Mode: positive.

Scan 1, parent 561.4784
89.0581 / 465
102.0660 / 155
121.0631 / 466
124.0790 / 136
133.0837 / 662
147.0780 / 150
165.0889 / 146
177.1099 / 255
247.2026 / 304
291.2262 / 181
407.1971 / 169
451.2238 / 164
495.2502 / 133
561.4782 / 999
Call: Small ions: 89.0581 C4H9O2+. Retention 6.9 min.

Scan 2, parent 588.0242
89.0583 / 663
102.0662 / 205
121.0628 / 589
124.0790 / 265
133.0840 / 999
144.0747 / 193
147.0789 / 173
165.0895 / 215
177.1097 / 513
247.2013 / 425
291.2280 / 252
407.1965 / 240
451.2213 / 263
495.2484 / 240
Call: Small ions: 89.0583 C4H9O2+. Retention 6.9 min.

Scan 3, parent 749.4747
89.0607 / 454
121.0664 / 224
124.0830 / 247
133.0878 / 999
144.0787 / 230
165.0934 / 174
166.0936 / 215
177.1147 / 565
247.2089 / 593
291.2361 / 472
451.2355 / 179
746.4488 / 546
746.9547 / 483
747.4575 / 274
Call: Small ions: 89.0607 C4H9O2+. Retention 6.9 min.

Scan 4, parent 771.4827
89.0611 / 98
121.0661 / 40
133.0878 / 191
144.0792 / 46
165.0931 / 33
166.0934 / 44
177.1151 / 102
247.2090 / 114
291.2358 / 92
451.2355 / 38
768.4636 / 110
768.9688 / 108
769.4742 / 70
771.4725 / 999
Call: Small ions: 89.0611 C4H9O2+. Retention 6.9 min.

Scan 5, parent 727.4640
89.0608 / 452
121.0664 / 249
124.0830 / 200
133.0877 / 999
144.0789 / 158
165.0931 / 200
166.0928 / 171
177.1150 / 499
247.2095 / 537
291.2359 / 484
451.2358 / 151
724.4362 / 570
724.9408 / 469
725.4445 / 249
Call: Small ions: 89.0608 C4H9O2+. Retention 6.9 min.

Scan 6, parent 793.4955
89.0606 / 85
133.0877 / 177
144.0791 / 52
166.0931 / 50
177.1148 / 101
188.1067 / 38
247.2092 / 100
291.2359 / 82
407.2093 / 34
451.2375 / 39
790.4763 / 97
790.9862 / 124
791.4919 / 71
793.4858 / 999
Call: Small ions: 89.0606 C4H9O2+. Retention 6.9 min.

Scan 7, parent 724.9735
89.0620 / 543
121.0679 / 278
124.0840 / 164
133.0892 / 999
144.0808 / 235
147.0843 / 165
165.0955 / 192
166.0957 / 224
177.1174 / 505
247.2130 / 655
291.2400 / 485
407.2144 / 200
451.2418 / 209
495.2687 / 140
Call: Not annotated. Retention 7.0 min.

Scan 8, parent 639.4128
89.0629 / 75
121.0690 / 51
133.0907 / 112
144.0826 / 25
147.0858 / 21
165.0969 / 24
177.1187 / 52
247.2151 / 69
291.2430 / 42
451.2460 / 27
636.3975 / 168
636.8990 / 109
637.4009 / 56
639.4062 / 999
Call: Tentative composition C33H60NaO10+. A better scan would help confirm this. Retention 7.0 min.

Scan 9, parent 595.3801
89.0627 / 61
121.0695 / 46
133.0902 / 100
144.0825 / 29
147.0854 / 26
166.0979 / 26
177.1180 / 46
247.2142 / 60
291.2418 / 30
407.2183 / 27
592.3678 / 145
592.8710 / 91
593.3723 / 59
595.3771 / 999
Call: Tentative composition C31H56NaO9+. A better scan would help confirm this. Retention 7.1 min.

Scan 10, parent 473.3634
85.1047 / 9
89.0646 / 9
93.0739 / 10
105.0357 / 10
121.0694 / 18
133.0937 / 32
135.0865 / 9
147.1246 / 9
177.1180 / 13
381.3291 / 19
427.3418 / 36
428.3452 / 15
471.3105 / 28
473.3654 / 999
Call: Tentative composition C30H49O4+. A better scan would help confirm this. Retention 7.1 min.

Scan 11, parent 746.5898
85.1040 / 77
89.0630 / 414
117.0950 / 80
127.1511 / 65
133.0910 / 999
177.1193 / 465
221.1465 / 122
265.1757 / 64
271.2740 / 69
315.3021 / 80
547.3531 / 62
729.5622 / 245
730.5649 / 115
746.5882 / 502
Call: Losses from the precursor: NH3 to 729.5622. Retention 7.3 min.

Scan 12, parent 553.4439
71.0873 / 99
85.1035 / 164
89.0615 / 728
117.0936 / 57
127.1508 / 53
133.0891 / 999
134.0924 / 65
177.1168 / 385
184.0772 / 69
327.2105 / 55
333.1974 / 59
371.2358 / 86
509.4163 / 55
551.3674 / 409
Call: Tentative composition C28H61N2O8+. This ion alone may not settle the call. (p = 0.85). Retention 7.3 min.
Assigned peaks: 71.0873 C5H11+ | 184.0772 C12H10NO+ | 327.2105 C13H31N2O7+ | 371.2358 C15H35N2O8+ | 509.4163 C26H57N2O7+

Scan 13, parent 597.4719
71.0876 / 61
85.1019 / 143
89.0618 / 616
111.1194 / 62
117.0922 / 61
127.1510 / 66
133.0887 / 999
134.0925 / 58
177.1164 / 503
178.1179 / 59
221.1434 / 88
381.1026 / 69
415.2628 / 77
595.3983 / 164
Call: Small ions: 89.0618 C4H9O2+, 85.1019 C6H13+, 71.0876 C5H11+. Retention 7.3 min.

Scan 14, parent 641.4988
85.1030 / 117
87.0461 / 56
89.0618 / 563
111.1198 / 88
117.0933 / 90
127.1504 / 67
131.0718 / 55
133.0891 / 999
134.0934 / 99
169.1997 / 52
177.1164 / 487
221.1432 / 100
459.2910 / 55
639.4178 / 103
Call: Small ions: 127.1504 C9H19+, 89.0618 C4H9O2+, 87.0461 C4H7O2+, 85.1030 C6H13+. Retention 7.3 min.

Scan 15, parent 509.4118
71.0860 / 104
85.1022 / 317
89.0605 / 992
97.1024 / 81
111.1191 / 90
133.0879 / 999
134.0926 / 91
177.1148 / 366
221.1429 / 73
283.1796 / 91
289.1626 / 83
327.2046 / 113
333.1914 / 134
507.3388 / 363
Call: Likely formula C27H56O8 ([M+H]+, ion C27H57O8+). A better scan would help confirm this. (p = 0.79). Retention 7.3 min.
Structure candidates for C27H56O8 [M+H]+, most likely first: CCCCCCCCCCCCCOCCOCCOCCOCCOCCOCCOCCO (0.09) | CC(C)CCCCCCCCCCOCCOCCOCCOCCOCCOCCOCCO (0.07) | other (0.84)
Assigned peaks: 71.0860 C5H11+ | 85.1022 C6H13+ | 97.1024 C7H13+ | 327.2046 C14H31O8+

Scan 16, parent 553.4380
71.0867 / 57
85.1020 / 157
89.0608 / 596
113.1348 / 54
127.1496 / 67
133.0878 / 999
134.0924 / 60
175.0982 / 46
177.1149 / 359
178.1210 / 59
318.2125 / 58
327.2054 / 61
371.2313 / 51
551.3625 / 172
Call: Likely formula C29H60O9 ([M+H]+, ion C29H61O9+). A better scan would help confirm this. (p = 0.86). Retention 7.3 min.
Structure candidates for C29H60O9 [M+H]+, most likely first: CCCCCCCCCCCCCOCCOCCOCCOCCOCCOCCOCCOCCO (0.19) | other (0.81)
Assigned peaks: 71.0867 C5H11+ | 85.1020 C6H13+ | 89.0608 C4H9O2+ | 127.1496 C9H19+ | 133.0878 C6H13O3+ | 175.0982 C8H15O4+ | 327.2054 C14H31O8+ | 371.2313 C16H35O9+

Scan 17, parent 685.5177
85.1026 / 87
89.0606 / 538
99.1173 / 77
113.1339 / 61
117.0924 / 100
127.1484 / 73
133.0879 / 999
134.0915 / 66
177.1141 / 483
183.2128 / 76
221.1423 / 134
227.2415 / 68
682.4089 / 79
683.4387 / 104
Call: [M+H]+ of C35H72O12; a weak lead is CCCCCCCCCCCCCOCCOCCOCCOCCOCCOCCOCCOCCOCCOCCOCCO or something close to it. (p = 0.50). Retention 7.3 min.
Structure candidates for C35H72O12 [M+H]+, most likely first: CCCCCCCCCCCCCOCCOCCOCCOCCOCCOCCOCCOCCOCCOCCOCCO (0.42) | CC(C)CCCCCCCCCCOCCOCCOCCOCCOCCOCCOCCOCCOCCOCCOCCO (0.05) | other (0.53)
Assigned peaks: 85.1026 C6H13+ | 89.0606 C4H9O2+ | 99.1173 C7H15+ | 113.1339 C8H17+ | 117.0924 C6H13O2+ | 127.1484 C9H19+ | 133.0879 C6H13O3+ | 177.1141 C8H17O4+ | 183.2128 C13H27+

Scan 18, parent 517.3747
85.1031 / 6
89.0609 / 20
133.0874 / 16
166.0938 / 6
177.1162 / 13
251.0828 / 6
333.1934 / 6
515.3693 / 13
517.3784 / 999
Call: Ion formula C26H54NaO8+; adduct and structure open. This ion alone may not settle the call. Retention 7.3 min.

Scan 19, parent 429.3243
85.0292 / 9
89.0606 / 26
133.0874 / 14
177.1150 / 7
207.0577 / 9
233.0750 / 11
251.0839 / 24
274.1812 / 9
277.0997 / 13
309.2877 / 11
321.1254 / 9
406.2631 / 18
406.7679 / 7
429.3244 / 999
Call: Small ions: 89.0606 C4H9O2+, 85.0292 C4H5O2+. Retention 7.4 min.

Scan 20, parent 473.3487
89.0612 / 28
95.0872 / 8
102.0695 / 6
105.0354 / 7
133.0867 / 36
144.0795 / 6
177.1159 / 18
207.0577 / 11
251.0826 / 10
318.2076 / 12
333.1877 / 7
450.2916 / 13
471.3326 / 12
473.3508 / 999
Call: Likely formula C24H50O7 ([M+Na]+, ion C24H50NaO7+). A better scan would help confirm this. (p = 0.77). Retention 7.4 min.
Structure candidates for C24H50O7 [M+Na]+, most likely first: Hexaethylene glycol monododecyl ether, CCCCCCCCCCCCOCCOCCOCCOCCOCCOCCO (0.33) | other (0.67)
Assigned peaks: 95.0872 C7H11+ | 105.0354 C7H5O+ | 333.1877 C14H30NaO7+ | 473.3508 precursor

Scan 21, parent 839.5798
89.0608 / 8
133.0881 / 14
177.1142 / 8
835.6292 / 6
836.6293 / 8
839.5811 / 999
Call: Tentative composition C41H84NaO15+. A better scan would help confirm this. (p = 0.65). Retention 7.4 min.
Structure candidates for C41H84O15 [M+Na]+, most likely first: CCCCCCCCCCCCCOCCOCCOCCOCCOCCOCCOCCOCCOCCOCCOCCOCCOCCOCCO (0.25) | CC(C)CCCCCCCCCCOCCOCCOCCOCCOCCOCCOCCOCCOCCOCCOCCOCCOCCOCCO (0.03) | other (0.72)
Assigned peaks: 89.0608 C4H9O2+ | 133.0881 C6H13O3+ | 177.1142 C8H17O4+ | 839.5811 precursor

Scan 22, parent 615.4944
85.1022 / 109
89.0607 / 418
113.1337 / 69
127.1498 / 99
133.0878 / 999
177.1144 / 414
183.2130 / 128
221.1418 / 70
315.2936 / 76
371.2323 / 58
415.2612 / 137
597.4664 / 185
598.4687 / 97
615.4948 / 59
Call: Small ions: 127.1498 C9H19+, 113.1337 C8H17+, 89.0607 C4H9O2+, 85.1022 C6H13+. Retention 7.4 min.

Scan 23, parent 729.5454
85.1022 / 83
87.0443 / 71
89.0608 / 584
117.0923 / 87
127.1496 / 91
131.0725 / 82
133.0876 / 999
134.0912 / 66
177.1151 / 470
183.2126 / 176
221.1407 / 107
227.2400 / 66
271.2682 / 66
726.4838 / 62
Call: Tentative composition C37H77O13+. This ion alone may not settle the call. (p = 0.75). Retention 7.4 min.
Assigned peaks: 85.1022 C6H13+ | 87.0443 C4H7O2+ | 89.0608 C4H9O2+ | 117.0923 C6H13O2+ | 127.1496 C9H19+ | 131.0725 C6H11O3+ | 133.0876 C6H13O3+ | 183.2126 C13H27+ | 221.1407 C10H21O5+ | 227.2400 C15H31O+

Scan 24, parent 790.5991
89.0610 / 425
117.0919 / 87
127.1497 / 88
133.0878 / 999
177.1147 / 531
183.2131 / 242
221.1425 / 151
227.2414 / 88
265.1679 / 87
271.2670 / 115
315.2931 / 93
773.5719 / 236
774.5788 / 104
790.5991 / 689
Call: Tentative composition C39H84NO14+. A better scan would help confirm this. (p = 0.73). Retention 7.4 min.
Assigned peaks: 89.0610 C4H9O2+ | 117.0919 C6H13O2+ | 127.1497 C9H19+ | 133.0878 C6H13O3+ | 183.2131 C13H27+ | 271.2670 C17H35O2+ | 773.5719 C39H81O14+ | 790.5991 precursor

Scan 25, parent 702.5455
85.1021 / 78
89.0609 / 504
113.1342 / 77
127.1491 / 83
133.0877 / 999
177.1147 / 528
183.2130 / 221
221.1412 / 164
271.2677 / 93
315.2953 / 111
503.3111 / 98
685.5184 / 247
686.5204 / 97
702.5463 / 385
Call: Tentative composition C35H76NO12+. A better scan would help confirm this. (p = 0.67). Retention 7.4 min.
Assigned peaks: 85.1021 C6H13+ | 89.0609 C4H9O2+ | 113.1342 C8H17+ | 127.1491 C9H19+ | 133.0877 C6H13O3+ | 183.2130 C13H27+ | 503.3111 C22H47O12+ | 685.5184 C35H73O12+ | 702.5463 precursor

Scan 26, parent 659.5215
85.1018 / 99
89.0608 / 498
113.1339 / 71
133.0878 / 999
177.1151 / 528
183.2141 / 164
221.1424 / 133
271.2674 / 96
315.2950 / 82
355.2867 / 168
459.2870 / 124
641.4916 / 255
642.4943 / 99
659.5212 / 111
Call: Tentative composition C33H72NO11+. What was isolated is the M+1 isotope of that ion. (p = 0.54). Retention 7.4 min.

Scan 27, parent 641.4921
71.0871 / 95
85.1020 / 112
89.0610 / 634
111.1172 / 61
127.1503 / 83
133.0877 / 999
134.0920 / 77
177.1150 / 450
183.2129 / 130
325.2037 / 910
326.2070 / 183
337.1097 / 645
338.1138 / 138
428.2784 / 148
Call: Likely formula C33H68O11 ([M+H]+, ion C33H69O11+). A better scan would help confirm this. (p = 0.81). Retention 7.5 min.
Structure candidates for C33H68O11 [M+H]+, most likely first: C13-Alcohol-10-ethoxylate, CCCCCCCCCCCCCOCCOCCOCCOCCOCCOCCOCCOCCOCCOCCO (0.24) | other (0.76)
Assigned peaks: 71.0871 C5H11+ | 85.1020 C6H13+ | 89.0610 C4H9O2+ | 111.1172 C8H15+ | 127.1503 C9H19+ | 133.0877 C6H13O3+ | 183.2129 C13H27+ | 325.2037 C18H29O5+

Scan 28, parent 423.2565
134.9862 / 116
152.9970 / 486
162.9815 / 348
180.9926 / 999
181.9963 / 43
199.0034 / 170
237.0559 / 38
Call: Tentative composition C20H40O7P+. A better scan would help confirm this. Much of the strong signal is not assigned to this ion. Retention 7.5 min.

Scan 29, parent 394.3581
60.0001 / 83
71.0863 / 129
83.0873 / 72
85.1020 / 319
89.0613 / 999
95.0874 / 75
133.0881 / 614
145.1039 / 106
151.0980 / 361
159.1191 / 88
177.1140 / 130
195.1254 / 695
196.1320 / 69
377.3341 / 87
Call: Likely formula C21H44O5 ([M+NH4]+, ion C21H48NO5+). Class: Organooxygen compounds. A better scan would help confirm this. (p = 0.91). Retention 7.5 min.
Structure candidates for C21H44O5 [M+NH4]+, most likely first: 2-[2-[2-(2-tridecoxyethoxy)ethoxy]ethoxy]ethanol, CCCCCCCCCCCCCOCCOCCOCCOCCO (0.12) | 2-[2-[2-(2-tridecan-7-yloxyethoxy)ethoxy]ethoxy]ethanol, CCCCCCC(CCCCCC)OCCOCCOCCOCCO (0.06) | CCCCCCCCCCCC(C)OCCOCCOCCOCCO (in silico) (0.04) | other (0.78)
Assigned peaks: 71.0863 C5H11+ | 83.0873 C6H11+ | 85.1020 C6H13+ | 95.0874 C7H11+ | 151.0980 C6H15O4+ | 159.1191 C12H15+

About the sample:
Organism or sample type: Homo sapiens
Instrument: maXis
Study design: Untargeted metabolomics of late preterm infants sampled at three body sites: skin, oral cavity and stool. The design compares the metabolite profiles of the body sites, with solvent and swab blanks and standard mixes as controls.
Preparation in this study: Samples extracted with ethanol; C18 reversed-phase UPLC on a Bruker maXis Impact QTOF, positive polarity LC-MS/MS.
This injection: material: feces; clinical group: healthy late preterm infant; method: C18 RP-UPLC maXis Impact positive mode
